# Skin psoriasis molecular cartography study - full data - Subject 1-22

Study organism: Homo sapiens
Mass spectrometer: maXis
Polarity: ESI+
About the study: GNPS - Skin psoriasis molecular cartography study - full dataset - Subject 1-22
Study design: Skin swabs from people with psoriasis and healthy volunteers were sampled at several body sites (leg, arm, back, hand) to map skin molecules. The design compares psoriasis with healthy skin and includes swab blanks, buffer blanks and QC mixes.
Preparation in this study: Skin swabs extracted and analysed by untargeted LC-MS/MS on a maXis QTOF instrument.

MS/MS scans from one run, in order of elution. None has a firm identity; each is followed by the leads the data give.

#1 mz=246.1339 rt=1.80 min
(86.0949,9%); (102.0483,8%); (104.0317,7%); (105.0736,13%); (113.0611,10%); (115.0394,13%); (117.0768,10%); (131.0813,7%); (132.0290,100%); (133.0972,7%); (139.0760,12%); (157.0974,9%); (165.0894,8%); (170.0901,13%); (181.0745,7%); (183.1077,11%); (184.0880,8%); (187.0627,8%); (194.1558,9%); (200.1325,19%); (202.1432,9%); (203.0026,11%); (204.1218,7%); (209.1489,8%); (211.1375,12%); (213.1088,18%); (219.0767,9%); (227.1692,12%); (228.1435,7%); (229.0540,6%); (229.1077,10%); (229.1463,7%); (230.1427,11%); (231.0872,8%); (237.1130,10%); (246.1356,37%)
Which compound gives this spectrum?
Tentative composition C11H20NO5+.

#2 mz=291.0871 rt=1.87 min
(95.0489,5%) C6H7O+ loss of C9H8O5; (107.0734,2%); (111.0440,2%); (122.0761,3%); (123.0447,39%) C7H7O2+ loss of C8H8O4; (130.0506,3%); (135.0508,2%); (139.0165,2%); (139.0390,100%) C7H7O3+ loss of C8H8O3; (140.0435,12%); (141.0931,3%); (143.0721,2%); (147.0437,6%) C9H7O2+ loss of C6H8O4; (151.0411,3%); (157.1201,2%); (159.0471,3%); (161.0595,8%) C10H9O2+ loss of C5H6O4; (162.0630,2%); (165.0550,27%) C9H9O3+ loss of C6H6O3; (166.0591,4%); (176.0531,7%); (188.0654,3%); (189.0579,5%); (190.0574,2%); (194.1195,2%); (197.0826,2%); (205.0990,3%); (207.0665,15%) C11H11O4+ loss of C4H4O2; (208.0717,4%); (209.1363,2%); (226.1617,2%); (247.1008,3%); (272.1453,3%); (273.0826,5%); (274.1653,3%); (291.0876,86%) C15H15O6+ (precursor)
What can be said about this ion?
Likely epicatechin, Oc1cc(O)c2c(c1)OC(c1ccc(O)c(O)c1)C(O)C2 (C15H14O6, [M+H]+). Likely class: Flavonoids. Estimated probability 0.80.
Chance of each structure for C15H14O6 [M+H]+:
0.80 epicatechin, Oc1cc(O)c2c(c1)OC(c1ccc(O)c(O)c1)C(O)C2
0.20 not listed

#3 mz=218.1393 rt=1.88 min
(83.0466,3%); (83.0602,3%); (93.0718,3%); (95.0880,4%); (97.0698,2%); (99.0447,8%) C5H7O2+ loss of C5H13NO2; (101.0589,3%); (109.1014,3%); (110.1065,3%); (121.0764,2%); (122.0753,3%); (124.1123,3%); (125.0574,3%); (125.0935,2%); (137.0949,2%); (141.0926,2%); (144.0799,19%); (148.0883,2%); (149.0953,2%); (155.1085,11%); (158.1163,3%); (165.0949,2%); (167.1049,3%); (181.0884,2%); (181.1212,4%); (183.1027,100%) C10H15O3+ loss of H2O + NH3; (184.1073,5%); (184.1458,3%); (185.1130,7%); (199.0968,4%); (200.0972,2%); (200.1363,2%); (201.0716,3%); (201.1115,22%) C10H17O4+ loss of NH3; (202.1124,3%); (218.1368,14%) C10H20NO4+ (precursor)
What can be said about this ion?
C10H20NO4+; most likely C10H16O4 as [M+NH4]+. No structure assigned. This scan alone may not settle the call. Estimated probability 0.88.
Chance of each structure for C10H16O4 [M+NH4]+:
0.19 6,9-dioxo-decanoic acid, CC(=O)CCC(=O)CCCCC(=O)O
0.81 not listed

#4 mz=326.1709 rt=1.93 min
(95.0587,4%); (110.0708,4%) C5H8N3+; (115.0732,1%); (117.0882,3%); (125.0965,2%) C8H13O+; (153.0874,1%); (156.0756,5%); (159.1006,1%); (160.0676,1%); (168.0775,1%); (170.0622,1%); (173.0667,1%); (206.9433,1%); (209.0948,1%); (225.1112,1%); (234.1419,1%); (236.1704,1%); (249.1114,1%); (253.1630,2%); (262.1543,1%); (265.1536,2%); (267.1707,1%); (273.1934,1%); (277.0748,1%); (280.1649,50%) C14H22N3O3+ loss of CH2O2; (281.1685,9%); (282.1531,1%); (293.1044,1%); (300.0728,1%); (307.1467,2%); (307.2124,2%); (309.1343,1%); (309.2245,6%); (310.2252,2%); (324.1668,2%); (326.1710,100%) C15H24N3O5+ (precursor)
Identity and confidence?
Tentative composition C15H24N3O5+. Estimated probability 0.58.

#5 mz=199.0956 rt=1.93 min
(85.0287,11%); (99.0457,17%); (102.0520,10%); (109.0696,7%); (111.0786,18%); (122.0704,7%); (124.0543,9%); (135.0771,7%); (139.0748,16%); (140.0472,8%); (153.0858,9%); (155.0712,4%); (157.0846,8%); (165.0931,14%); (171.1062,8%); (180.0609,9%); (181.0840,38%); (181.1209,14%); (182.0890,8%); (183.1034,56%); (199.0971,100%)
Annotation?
Tentative composition C10H15O4+. This scan alone may not settle the call.

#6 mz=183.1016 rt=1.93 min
(91.0543,1%); (93.0701,1%); (95.0519,2%); (95.0854,5%) C7H11+ loss of C3H4O3; (96.0875,2%); (97.0654,7%) C6H9O+ loss of C4H6O2; (99.0430,12%); (107.0858,1%); (109.0633,2%); (109.0998,3%); (111.1132,1%); (113.0969,3%) C7H13O+ loss of C3H2O2; (119.0856,4%) C9H11+ loss of CH2O2 + H2O; (121.0880,1%); (123.0790,8%); (124.0838,2%); (125.0591,19%) C7H9O2+ loss of C3H6O; (126.0626,5%); (127.0745,3%) C7H11O2+ loss of C3H4O; (130.0726,1%); (136.0840,3%); (137.0941,7%); (138.1010,4%); (138.1349,1%); (139.0740,2%); (139.1095,1%); (149.0587,1%); (153.0867,2%); (154.0594,1%); (155.1060,6%) C9H15O2+ loss of CO; (159.9682,5%); (165.0510,3%); (165.0915,36%) C10H13O2+ loss of H2O; (166.0918,6%); (167.1063,5%); (183.1012,100%) C10H15O3+ (precursor)
Annotation?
C10H15O3+; most likely C10H14O3 as [M+H]+. No structure assigned. This scan alone may not settle the call. Estimated probability 0.89.

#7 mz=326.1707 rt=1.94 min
(89.0597,1%); (99.0434,1%); (107.0614,1%); (110.0716,3%) C5H8N3+; (111.0533,1%); (112.0883,1%); (117.0900,2%); (140.0781,1%); (143.1150,1%); (156.0757,1%); (160.0641,1%); (161.1050,1%); (173.1312,1%); (175.1324,1%); (200.0047,1%); (209.0929,2%); (216.1474,1%); (217.0494,1%); (239.0866,1%); (253.1558,2%); (262.1533,4%); (264.0419,1%); (264.1726,1%); (265.1541,2%) C14H21N2O3+ loss of CH3NO2; (266.1669,2%); (280.1648,47%) C14H22N3O3+ loss of CH2O2; (281.1689,9%); (291.1014,1%); (298.9338,1%); (307.1246,1%); (308.1017,1%); (309.1614,1%); (309.2207,1%); (310.2407,1%); (324.1508,1%); (326.1704,100%) C15H24N3O5+ (precursor)
Annotation?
C15H24N3O5+; most likely C15H23N3O5 as [M+H]+. No structure assigned. Likely class: Carboxylic acids and derivatives. Estimated probability 0.78.
Chance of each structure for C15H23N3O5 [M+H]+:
0.20 O=C(O)CCCCCCCC(=O)NC(Cc1cnc[nH]1)C(=O)O (in silico)
0.80 not listed

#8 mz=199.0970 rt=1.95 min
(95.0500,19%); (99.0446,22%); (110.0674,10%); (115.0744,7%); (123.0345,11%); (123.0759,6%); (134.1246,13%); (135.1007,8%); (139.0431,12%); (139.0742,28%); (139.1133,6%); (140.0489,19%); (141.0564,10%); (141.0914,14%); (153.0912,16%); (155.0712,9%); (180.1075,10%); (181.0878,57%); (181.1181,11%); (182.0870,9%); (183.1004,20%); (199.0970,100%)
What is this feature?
Tentative composition C10H15O4+.

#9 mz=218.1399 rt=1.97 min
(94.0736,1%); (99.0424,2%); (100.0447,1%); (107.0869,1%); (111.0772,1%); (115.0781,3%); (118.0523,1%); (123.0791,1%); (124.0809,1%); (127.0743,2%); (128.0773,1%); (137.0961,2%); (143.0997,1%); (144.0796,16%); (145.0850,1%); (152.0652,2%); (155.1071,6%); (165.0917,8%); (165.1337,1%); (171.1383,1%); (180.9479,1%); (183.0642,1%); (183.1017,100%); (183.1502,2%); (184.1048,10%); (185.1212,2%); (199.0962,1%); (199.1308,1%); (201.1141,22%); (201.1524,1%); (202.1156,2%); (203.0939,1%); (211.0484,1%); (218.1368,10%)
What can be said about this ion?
Mass differences fit NH3 to 201.1141. Small ions: 155.1071 C9H15O2+.

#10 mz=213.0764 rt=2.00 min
(81.0701,6%) C6H9+ loss of C4H4O5; (85.0641,13%) C5H9O+ loss of C5H4O4; (95.0867,8%); (104.0643,5%); (105.0313,3%); (107.0479,9%); (121.0282,100%) C7H5O2+ loss of C3H8O3; (129.0961,5%); (133.0978,7%); (135.0775,6%); (150.0665,10%); (153.0913,13%); (154.0918,6%); (154.1224,5%); (155.0638,9%); (155.1113,6%); (163.0725,4%); (163.1116,6%); (167.0678,4%); (169.0977,6%); (171.1046,6%); (194.1242,13%); (195.0270,7%); (195.0633,6%); (195.0967,5%); (195.1243,8%); (196.1260,9%); (196.8473,4%); (204.0951,6%); (213.0737,21%) C10H13O5+ (precursor)
Annotation?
Tentative composition C10H13O5+. Estimated probability 0.61.

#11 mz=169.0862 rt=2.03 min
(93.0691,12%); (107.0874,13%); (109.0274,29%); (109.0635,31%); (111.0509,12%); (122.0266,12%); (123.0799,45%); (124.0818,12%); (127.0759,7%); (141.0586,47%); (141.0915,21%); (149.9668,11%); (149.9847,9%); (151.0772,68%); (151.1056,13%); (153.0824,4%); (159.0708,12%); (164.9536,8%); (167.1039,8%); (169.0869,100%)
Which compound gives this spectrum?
Tentative composition C9H13O3+.

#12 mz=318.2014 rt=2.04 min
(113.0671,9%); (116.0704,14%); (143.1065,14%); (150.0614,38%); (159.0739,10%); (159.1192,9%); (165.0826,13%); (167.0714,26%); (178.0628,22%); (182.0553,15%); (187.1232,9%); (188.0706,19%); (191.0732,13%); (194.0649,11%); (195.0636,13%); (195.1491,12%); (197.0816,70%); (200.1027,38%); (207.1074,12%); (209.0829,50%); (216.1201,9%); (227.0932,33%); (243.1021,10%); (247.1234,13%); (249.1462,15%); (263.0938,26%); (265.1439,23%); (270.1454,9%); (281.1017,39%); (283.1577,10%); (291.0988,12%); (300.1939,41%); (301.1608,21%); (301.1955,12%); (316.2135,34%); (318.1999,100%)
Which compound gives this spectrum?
Small ions: 116.0704 C5H10NO2+.

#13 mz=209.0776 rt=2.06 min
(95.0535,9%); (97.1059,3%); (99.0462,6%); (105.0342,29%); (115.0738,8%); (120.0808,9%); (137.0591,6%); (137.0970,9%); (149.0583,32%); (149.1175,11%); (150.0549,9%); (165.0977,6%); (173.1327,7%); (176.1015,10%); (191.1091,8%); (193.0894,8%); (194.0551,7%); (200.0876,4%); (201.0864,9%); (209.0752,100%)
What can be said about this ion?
Small ions: 137.0970 C9H13O+.

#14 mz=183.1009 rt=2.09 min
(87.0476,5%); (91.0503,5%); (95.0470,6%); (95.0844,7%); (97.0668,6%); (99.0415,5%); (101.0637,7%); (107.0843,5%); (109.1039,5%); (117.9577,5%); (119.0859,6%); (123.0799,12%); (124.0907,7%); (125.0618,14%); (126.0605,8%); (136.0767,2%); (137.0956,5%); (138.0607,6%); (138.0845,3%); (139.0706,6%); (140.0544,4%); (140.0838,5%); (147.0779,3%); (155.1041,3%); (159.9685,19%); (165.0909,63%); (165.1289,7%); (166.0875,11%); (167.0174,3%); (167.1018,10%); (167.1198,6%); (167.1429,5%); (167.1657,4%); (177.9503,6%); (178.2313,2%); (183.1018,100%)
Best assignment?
Tentative composition C10H15O3+.

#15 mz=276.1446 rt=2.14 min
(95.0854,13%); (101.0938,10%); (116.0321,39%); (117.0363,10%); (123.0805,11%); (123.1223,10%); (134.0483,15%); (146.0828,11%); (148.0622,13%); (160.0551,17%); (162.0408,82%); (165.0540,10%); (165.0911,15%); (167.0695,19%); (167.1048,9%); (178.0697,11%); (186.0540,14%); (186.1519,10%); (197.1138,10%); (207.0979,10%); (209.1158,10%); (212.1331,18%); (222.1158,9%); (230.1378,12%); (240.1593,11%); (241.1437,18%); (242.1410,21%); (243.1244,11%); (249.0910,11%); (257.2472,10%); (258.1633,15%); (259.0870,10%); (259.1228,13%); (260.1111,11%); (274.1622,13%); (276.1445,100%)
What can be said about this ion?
Small ions: 148.0622 C6H6N5+, 123.0805 C8H11O+, 95.0854 C7H11+.
